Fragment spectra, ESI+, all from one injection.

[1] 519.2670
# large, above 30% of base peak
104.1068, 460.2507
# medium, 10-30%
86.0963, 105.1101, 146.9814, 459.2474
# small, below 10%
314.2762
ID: Small ions: 104.1068 C5H14NO+, 86.0963 C5H12N+. Commonly read as 104.1068 (choline), though other structures fit. The spectrum may be mixed. RT = 396 s Energy setting: 27.5.

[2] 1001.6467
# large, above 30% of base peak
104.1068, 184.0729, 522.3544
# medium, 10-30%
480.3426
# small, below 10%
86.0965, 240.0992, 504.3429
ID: Small ions: 104.1068 C5H14NO+, 86.0965 C5H12N+. Commonly read as 104.1068 (choline), though other structures fit. RT = 396 s Energy setting: 27.5.

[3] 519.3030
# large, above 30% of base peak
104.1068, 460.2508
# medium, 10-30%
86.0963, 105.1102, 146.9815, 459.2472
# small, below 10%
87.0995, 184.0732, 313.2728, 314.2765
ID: Small ions: 104.1068 C5H14NO+, 86.0963 C5H12N+. Commonly read as 104.1068 (choline), though other structures fit. The spectrum may be mixed. RT = 397 s Energy setting: 27.5.

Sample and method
Instrument: Thermo Q Exactive Orbitrap
Study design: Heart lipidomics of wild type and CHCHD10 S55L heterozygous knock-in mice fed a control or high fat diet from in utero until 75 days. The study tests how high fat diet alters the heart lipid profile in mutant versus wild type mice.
Run type: pooled QC
Method: positive mode
This injection: treatment: Control Diet; chromatography: Reversed phase; Imtakt Cadenza CD-C18 (150 x 2.1mm, 3um); genotype: WT
Data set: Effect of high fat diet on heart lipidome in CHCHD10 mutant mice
